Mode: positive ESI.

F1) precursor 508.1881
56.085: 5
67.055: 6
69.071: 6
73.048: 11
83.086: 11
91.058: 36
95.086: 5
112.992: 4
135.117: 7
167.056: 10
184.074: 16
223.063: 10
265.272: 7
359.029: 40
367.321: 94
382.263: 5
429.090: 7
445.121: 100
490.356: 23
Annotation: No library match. No confident formula. By mass alone: 135.117 C10H15+, 95.086 C7H11+, 83.086 C6H11+. Retention time: 13.6 min.

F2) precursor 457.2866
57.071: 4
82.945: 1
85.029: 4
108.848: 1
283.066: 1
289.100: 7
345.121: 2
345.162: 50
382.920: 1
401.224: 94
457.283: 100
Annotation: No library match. Candidate ion formulas, none certain: C28H42O3P+ (score 0.20, explains 81%). Retention time: 13.6 min.

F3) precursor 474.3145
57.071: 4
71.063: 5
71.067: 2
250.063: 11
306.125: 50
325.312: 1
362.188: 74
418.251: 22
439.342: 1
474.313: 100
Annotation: Ion formula probably C28H45NO3P+. (p = 0.72). Retention time: 13.6 min.
Peaks:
m/z 57.071 C4H9+
m/z 250.063 C12H13NO3P+
m/z 306.125 C16H21NO3P+
m/z 362.188 C20H29NO3P+
m/z 418.251 C24H37NO3P+ (C4H8 lost)
m/z 474.313 C28H45NO3P+ (precursor)
Structure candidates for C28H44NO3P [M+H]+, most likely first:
18% CC(C)(C)c1ccc(OP(N)(=O)Oc2ccc(C(C)(C)C)cc2C(C)(C)C)c(C(C)(C)C)c1 (in silico)
82% none of these

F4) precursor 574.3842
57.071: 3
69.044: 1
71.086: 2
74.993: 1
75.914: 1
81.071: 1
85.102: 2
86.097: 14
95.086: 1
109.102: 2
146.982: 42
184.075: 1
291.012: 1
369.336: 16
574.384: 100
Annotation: Ion C28H58NNaO7P+, likely [M+Na]+ of C28H58NO7P; structure open. (p = 0.80). Retention time: 13.6 min.
Peaks:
m/z 57.071 C4H9+
m/z 71.086 C5H11+
m/z 85.102 C6H13+
m/z 86.097 C5H12N+
m/z 109.102 C8H13+
m/z 146.982 C2H5NaO4P+
m/z 574.384 C28H58NNaO7P+ (precursor)
Structure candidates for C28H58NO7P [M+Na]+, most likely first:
25% CC(C)CCCCCCCCCCCCCC(C)CC(=O)OCC(O)COP(=O)([O-])OCC[N+](C)(C)C
8% CCCCCCCCCCCCCCCCOC(C)(C)C(COP(=O)([O-])OCC[N+](C)(C)C)OC(C)=O
67% none of these

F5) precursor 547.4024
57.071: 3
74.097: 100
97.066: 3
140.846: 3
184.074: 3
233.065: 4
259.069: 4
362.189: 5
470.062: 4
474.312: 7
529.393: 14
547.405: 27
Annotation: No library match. No confident formula. Losses from the precursor: H2O to 529.393. By mass alone: 74.097 C4H12N+. Retention time: 13.6 min.

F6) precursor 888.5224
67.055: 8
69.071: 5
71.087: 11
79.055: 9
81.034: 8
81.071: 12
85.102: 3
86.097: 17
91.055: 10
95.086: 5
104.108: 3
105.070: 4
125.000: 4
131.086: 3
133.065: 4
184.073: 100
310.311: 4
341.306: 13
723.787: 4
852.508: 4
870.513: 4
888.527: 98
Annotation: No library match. No confident formula. By mass alone: 91.055 C7H7+, 86.097 C5H12N+, 81.071 C6H9+, 81.034 C5H5O+, 79.055 C6H7+. Retention time: 13.6 min.

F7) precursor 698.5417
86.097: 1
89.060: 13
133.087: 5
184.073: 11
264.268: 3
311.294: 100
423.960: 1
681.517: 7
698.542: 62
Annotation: Likely CCCCCCCCCCCCCCCCCC(=O)OCCOCCOCCOCCOCCOCCOCCOCCOCCO or a close isomer (C36H72O11, [M+NH4]+). Likely class: Fatty Acyls. (p = 0.72). Retention time: 13.6 min.
Peaks:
m/z 89.060 C4H9O2+
m/z 133.087 C6H13O3+
m/z 311.294 C20H39O2+
m/z 681.517 C36H73O11+ (NH3 lost)
m/z 698.542 C36H76NO11+ (precursor)
Structure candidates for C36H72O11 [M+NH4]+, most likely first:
72% CCCCCCCCCCCCCCCCCC(=O)OCCOCCOCCOCCOCCOCCOCCOCCOCCO
28% none of these

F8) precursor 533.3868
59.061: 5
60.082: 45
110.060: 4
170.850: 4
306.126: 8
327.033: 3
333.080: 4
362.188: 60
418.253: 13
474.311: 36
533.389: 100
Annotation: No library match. No confident formula. By mass alone: 60.082 C3H10N+, 59.061 C2H7N2+. Retention time: 13.6 min.

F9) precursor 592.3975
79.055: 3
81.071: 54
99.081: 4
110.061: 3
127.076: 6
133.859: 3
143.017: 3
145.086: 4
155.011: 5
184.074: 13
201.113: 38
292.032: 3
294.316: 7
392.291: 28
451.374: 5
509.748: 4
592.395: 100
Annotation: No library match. No confident formula. By mass alone: 127.076 C7H11O2+, 110.061 C6H8NO+, 99.081 C6H11O+, 81.071 C6H9+, 79.055 C6H7+. Retention time: 13.6 min.

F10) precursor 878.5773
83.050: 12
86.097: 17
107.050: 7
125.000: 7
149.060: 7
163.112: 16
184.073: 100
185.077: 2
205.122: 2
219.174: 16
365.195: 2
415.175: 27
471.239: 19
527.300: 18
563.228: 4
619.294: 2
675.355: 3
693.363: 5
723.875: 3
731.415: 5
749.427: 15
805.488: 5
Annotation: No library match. No confident formula. By mass alone: 107.050 C7H7O+, 86.097 C5H12N+, 83.050 C5H7O+. Retention time: 13.6 min.

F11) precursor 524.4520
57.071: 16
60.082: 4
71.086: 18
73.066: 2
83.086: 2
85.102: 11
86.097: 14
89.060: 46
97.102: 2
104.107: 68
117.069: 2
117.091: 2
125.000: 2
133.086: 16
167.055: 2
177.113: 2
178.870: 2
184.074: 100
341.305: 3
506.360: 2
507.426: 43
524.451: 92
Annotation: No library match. No confident formula. By mass alone: 104.107 C5H14NO+, 89.060 C4H9O2+, 86.097 C5H12N+, 85.102 C6H13+, 71.086 C5H11+. Retention time: 13.6 min.

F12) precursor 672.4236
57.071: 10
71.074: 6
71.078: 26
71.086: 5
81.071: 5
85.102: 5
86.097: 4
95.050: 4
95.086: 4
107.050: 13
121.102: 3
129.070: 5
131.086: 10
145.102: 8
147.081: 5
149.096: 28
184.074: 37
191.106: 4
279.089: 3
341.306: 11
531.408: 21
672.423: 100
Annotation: Ion formula probably C35H63NO9P+. (p = 0.58). Retention time: 13.6 min.
Peaks:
m/z 57.071 C4H9+
m/z 71.086 C5H11+
m/z 81.071 C6H9+
m/z 85.102 C6H13+
m/z 86.097 C5H12N+
m/z 95.050 C6H7O+
m/z 95.086 C7H11+
m/z 107.050 C7H7O+
m/z 121.102 C9H13+
m/z 129.070 C10H9+
m/z 131.086 C10H11+
m/z 145.102 C11H13+
m/z 147.081 C10H11O+
m/z 149.096 C10H13O+
m/z 341.306 C21H41O3+
m/z 531.408 C33H55O5+
m/z 672.423 C35H63NO9P+ (precursor)

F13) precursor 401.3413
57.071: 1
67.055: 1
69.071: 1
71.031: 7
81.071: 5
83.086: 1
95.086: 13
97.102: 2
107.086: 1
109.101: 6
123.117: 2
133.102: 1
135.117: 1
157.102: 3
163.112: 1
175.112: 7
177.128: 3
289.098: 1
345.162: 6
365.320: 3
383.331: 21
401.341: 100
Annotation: Ion C27H45O2+, likely [M+H]+ of C27H44O2; structure open. (p = 0.91). Retention time: 13.6 min.
Peaks:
m/z 57.071 C4H9+
m/z 67.055 C5H7+
m/z 69.071 C5H9+
m/z 81.071 C6H9+
m/z 83.086 C6H11+
m/z 95.086 C7H11+
m/z 97.102 C7H13+
m/z 107.086 C8H11+
m/z 109.101 C8H13+
m/z 123.117 C9H15+
m/z 133.102 C10H13+
m/z 135.117 C10H15+
m/z 157.102 C12H13+
m/z 163.112 C11H15O+
m/z 175.112 C12H15O+
m/z 177.128 C12H17O+
m/z 365.320 C27H41+ (2 H2O lost)
m/z 401.341 C27H45O2+ (precursor)
Structure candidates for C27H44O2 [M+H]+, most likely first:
27% 7-Oxocholesterol, CC(C)CCCC(C)C1CCC2C3C(=O)C=C4CC(O)CCC4(C)C3CCC12C
10% 5.alpha.Cholest-7-ene-3.beta.ol-6-one, CC(C)CCCC(C)C1CCC2C3=CC(=O)C4CC(O)CCC4(C)C3CCC21C
7% alfacalcidol, C=C1C(=CC=C2CCCC3(C)C2CCC3C(C)CCCC(C)C)CC(O)CC1O
6% 7-Dehydrocholesterol 5,6-oxide, CC(C)CCCC(C)C1CCC2C3=CC4OC45CC(O)CCC5(C)C3CCC21C
4% CC(C)CCCC(C)C1CCC2C3C(C=O)=C4CC(O)CCC4(C)C3CCC12C
46% none of these

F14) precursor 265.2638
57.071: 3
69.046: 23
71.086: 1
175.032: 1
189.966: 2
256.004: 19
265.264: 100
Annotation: Ion formula probably C17H33N2+. (p = 0.84). Retention time: 13.6 min.
Peaks:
m/z 57.071 C4H9+
m/z 69.046 C3H5N2+
m/z 71.086 C5H11+
m/z 265.264 C17H33N2+ (precursor)
Structure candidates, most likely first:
27% 1-tetradecylimidazole, CCCCCCCCCCCCCCn1ccnc1 as [M+H]+
5% 3-tetradecyl-1H-imidazol-3-ium, CCCCCCCCCCCCCC[n+]1cc[nH]c1 as [M]+
3% 1-tetradecylpyrazole, CCCCCCCCCCCCCCn1cccn1 as [M+H]+
65% none of these

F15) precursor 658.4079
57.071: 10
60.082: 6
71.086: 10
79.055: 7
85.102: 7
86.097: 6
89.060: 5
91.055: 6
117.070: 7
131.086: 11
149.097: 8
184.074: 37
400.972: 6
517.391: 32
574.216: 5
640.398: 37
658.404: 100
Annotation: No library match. Candidate ion formulas, none certain: C34H61NO9P+ (score 0.76, explains 87%); C39H57NNaO6+ (score 0.19, explains 87%). The first would be C34H60NO9P as [M+H]+. If C34H61NO9P+: fragments: 640.398 C34H59NO8P+, 517.391 C32H53O5+, 149.097 C10H13O+, 131.086 C10H11+, 117.070 C9H9+, 91.055 C7H7+, 86.097 C5H12N+, 85.102 C6H13+, 79.055 C6H7+, 71.086 C5H11+, 60.082 C3H10N+, 57.071 C4H9+. Losses from the precursor: C2H8NO4P to 517.391. Retention time: 13.6 min.

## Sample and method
Species: Mus musculus
MS platform: Q Exactive
Method: reverse phase LC, Q Exactive, positive mode
Extract: chloroform lipid extract, 3x diluted
Material: whole brain
Genotype: wild type
Dataset: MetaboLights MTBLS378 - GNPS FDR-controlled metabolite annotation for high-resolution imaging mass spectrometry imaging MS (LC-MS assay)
